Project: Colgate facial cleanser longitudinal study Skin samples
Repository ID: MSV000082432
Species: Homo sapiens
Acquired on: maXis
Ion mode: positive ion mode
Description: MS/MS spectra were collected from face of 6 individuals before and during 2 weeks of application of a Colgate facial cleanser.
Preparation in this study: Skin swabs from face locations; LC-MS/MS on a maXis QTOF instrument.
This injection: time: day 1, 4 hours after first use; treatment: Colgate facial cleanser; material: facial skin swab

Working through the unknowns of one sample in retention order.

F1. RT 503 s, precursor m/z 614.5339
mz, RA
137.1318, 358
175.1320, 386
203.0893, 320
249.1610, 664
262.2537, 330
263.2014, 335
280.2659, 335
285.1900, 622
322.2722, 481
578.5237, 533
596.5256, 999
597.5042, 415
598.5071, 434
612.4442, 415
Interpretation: Tentative composition C36H72NO6+. Some main peaks are unassigned, so the spectrum may be mixed.

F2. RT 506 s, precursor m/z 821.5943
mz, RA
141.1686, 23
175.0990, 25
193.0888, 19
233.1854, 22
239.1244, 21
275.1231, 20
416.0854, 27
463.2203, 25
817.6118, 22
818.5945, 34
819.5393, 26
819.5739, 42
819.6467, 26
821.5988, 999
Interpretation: Tentative composition C42H86NaO13+. Another ion of the same compound would help confirm this.

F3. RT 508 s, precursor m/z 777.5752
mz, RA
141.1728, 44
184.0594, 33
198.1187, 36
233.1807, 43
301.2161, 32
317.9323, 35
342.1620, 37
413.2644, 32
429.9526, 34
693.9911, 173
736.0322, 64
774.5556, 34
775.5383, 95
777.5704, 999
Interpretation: Tentative composition C40H82NaO12+. Another ion of the same compound would help confirm this.
